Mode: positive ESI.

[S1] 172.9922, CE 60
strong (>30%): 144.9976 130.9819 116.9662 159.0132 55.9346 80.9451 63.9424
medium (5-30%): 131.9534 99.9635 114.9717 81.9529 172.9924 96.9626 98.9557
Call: Likely inorganic or metal-containing ion. Confidence 0.80. The spectrum may be mixed. RT 0.2 min.

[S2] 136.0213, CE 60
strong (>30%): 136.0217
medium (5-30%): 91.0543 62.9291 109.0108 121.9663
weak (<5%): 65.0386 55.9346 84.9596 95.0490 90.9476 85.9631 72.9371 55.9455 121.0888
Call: Tentative composition C7H6NS+. The spectrum may be mixed. RT 0.3 min.

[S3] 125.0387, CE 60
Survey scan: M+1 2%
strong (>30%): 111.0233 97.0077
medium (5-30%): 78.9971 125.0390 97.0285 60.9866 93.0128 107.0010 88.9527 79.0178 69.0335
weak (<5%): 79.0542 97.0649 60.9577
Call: Likely aluminium adduct ion: AlC2H10O4+. Confidence 0.86. RT 0.3 min.

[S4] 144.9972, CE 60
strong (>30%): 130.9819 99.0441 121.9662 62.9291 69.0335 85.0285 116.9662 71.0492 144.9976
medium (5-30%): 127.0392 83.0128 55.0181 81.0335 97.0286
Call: Likely inorganic or metal-containing ion. This scan alone may not settle the call. Confidence 0.78. The spectrum may be mixed. RT 0.3 min.

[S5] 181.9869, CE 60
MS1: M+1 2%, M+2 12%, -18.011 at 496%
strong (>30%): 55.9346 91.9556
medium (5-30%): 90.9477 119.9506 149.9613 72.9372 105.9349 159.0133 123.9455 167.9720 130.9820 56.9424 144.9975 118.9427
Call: Likely inorganic or metal-containing ion. Confidence 0.80. RT 0.3 min.

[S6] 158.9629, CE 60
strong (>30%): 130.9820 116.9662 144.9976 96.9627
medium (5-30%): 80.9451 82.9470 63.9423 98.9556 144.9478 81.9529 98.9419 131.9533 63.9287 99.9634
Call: Likely inorganic or metal-containing ion. Confidence 0.80. The spectrum may be mixed. RT 0.3 min.

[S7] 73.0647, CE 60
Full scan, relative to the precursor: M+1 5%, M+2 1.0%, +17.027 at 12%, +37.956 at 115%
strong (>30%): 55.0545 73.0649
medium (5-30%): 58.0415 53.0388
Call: Ion C4H9O+, likely [M+H]+ of C4H8O; structure open. Confidence 0.95. RT 0.3 min.
Peak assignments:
55.0545 = C4H7+ (loss of H2O)
73.0649 = C4H9O+ (precursor)
Chance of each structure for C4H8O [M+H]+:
Butanone, CCC(C)=O 0.29
2-methylpropanal, CC(C)C=O 0.11
something else 0.60

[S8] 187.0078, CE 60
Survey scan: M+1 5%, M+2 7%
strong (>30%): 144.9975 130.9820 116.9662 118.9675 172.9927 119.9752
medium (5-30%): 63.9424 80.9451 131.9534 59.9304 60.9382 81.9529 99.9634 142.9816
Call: Likely inorganic or metal-containing ion. Confidence 0.80. RT 0.3 min.

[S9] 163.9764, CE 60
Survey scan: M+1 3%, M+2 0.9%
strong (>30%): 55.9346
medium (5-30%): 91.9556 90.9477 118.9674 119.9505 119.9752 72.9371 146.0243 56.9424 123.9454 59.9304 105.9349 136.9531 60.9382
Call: Likely inorganic or metal-containing ion. Confidence 0.80. RT 0.3 min.

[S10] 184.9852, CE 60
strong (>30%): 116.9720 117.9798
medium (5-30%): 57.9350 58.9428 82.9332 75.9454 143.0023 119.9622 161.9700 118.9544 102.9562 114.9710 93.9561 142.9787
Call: Likely inorganic or metal-containing ion. Confidence 0.65. The spectrum may be mixed. RT 0.3 min.

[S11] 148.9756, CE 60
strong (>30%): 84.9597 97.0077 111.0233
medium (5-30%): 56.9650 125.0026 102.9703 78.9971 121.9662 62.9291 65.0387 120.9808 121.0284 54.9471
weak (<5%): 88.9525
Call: Likely inorganic or metal-containing ion. This scan alone may not settle the call. Confidence 0.78. The spectrum may be mixed. RT 0.3 min.

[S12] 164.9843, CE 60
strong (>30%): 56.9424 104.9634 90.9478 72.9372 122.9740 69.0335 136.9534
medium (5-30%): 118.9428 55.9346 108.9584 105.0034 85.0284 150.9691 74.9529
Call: Neutral losses: C2H4 to 136.9534, C2H2O to 122.9740, C2H4O2 to 104.9634. Small ions: 85.0284 C4H5O2+, 69.0335 C4H5O+. The spectrum may be mixed. RT 0.3 min.

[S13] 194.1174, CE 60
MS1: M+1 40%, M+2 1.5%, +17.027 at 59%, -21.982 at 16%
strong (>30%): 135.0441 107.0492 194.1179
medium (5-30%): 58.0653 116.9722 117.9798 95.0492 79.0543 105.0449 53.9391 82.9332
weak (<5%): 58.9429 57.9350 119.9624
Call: Neutral losses: C3H9N to 135.0441. Small ions: 107.0492 C7H7O+, 95.0492 C6H7O+, 79.0543 C6H7+, 58.0653 C3H8N+. RT 0.3 min.

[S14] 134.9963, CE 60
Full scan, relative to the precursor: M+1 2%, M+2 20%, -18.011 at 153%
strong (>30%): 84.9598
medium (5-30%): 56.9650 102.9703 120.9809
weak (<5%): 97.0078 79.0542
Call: Likely calcium adduct ion: CaC2H7O4+. Confidence 0.78. RT 0.4 min.

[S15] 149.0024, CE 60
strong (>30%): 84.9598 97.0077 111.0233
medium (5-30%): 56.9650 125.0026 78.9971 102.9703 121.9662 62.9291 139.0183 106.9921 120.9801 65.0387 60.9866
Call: Likely calcium adduct ion: CaC5H5N2O+. This scan alone may not settle the call. Confidence 0.69. The spectrum may be mixed. RT 0.4 min.

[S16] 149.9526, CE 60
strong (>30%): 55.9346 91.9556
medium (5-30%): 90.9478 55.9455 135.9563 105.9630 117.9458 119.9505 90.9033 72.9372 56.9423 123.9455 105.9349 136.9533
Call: Likely inorganic or metal-containing ion. Confidence 0.80. The spectrum may be mixed. RT 0.4 min.

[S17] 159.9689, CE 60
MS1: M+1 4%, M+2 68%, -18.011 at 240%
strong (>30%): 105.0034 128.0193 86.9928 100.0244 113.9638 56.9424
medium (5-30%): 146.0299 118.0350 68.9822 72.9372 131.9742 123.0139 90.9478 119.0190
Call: Likely inorganic or metal-containing ion. This scan alone may not settle the call. Confidence 0.78. RT 0.4 min.

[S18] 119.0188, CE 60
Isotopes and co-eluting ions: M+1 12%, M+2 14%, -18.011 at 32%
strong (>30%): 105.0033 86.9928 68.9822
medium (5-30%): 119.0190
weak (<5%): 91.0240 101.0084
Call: Likely magnesium adduct ion: MgC2H7O4+. Confidence 0.95. RT 0.4 min.

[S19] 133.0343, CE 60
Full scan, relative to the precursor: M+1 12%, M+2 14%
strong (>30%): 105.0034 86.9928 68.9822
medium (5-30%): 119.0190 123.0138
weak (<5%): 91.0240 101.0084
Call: Likely magnesium adduct ion: MgC3H9O4+. Confidence 0.97. RT 0.4 min.

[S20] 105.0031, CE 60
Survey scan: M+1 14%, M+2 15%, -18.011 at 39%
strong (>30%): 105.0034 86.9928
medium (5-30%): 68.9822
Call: Likely magnesium adduct ion: MgCH5O4+. Confidence 0.92. RT 0.4 min.

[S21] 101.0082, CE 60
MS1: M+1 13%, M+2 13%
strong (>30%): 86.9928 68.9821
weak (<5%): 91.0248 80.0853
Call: Likely magnesium adduct ion: MgC2H5O3+. Confidence 0.64. RT 0.4 min.

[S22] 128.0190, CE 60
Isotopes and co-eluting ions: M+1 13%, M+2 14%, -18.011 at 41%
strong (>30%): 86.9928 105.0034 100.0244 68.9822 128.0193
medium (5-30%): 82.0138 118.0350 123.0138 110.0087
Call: Likely magnesium adduct ion: MgC3H6NO3+. Confidence 0.73. RT 0.4 min.

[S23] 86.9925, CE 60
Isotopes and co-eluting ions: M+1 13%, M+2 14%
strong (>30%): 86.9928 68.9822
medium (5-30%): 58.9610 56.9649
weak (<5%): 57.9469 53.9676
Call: Likely inorganic or metal-containing ion. Confidence 0.80. RT 0.4 min.

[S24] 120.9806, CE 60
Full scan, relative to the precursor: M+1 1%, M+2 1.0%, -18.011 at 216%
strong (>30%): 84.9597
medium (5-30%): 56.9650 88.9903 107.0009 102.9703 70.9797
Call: Likely calcium adduct ion: CaCH5O4+. Confidence 0.56. RT 0.4 min.

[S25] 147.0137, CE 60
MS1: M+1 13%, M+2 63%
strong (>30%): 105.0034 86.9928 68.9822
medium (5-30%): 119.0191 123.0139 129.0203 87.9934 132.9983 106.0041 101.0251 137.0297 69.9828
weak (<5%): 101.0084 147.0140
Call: Neutral losses: CO to 119.0191, C2H2O to 105.0034, C2H4O2 to 86.9928. RT 0.4 min.

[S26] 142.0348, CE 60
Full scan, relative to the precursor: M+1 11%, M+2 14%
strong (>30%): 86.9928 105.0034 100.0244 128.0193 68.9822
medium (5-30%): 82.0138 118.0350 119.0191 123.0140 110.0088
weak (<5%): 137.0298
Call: Neutral losses: C2H2O to 100.0244, C2H4O2 to 82.0138. RT 0.4 min.

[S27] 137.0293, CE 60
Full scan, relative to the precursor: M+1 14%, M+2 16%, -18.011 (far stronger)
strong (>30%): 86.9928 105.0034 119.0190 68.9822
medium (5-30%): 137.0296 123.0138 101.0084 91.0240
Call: Likely magnesium adduct ion: MgC2H9O5+. Confidence 0.80. RT 0.4 min.

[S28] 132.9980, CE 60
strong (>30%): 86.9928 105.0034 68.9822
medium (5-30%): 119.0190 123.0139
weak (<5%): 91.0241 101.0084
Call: Likely magnesium adduct ion: MgC2H5O5+. Confidence 0.97. The spectrum may be mixed. RT 0.4 min.

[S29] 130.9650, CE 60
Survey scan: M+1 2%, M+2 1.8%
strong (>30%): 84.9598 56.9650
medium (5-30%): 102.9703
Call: Likely inorganic or metal-containing ion. Confidence 0.80. RT 0.4 min.

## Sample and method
Mass spectrometer: Thermo Q Exactive Orbitrap
Study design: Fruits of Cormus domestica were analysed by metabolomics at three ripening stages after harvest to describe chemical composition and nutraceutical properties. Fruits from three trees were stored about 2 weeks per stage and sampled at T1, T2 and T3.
Run type: pooled QC
Method: positive mode, data-dependent top5 MS2
Run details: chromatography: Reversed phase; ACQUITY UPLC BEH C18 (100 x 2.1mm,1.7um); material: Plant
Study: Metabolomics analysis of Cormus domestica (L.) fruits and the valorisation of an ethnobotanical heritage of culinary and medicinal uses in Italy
